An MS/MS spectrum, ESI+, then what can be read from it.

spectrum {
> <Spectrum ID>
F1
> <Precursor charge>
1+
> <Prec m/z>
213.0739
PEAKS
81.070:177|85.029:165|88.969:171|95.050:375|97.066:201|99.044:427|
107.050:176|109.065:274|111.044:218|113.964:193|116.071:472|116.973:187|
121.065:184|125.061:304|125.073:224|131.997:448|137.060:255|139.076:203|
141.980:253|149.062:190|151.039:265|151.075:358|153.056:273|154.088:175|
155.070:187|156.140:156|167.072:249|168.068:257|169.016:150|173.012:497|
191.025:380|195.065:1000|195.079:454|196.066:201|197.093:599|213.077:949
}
Low-mass fragments fit 155.070 C8H11O3+, 121.065 C8H9O+, 99.044 C5H7O2+, 85.029 C4H5O2+, 81.070 C6H9+. It comes off at 0.5 min.

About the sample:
Source given for the study: Bike
Instrument: Q Exactive
Study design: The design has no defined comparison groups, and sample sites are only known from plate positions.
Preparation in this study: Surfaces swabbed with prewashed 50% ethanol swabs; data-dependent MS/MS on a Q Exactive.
Setting: bike and helmet surfaces
Material: swab of bike, helmet or lock surface
Extract: 50% ethanol swab
Title: Wide MS Course Human Habitat Group 1
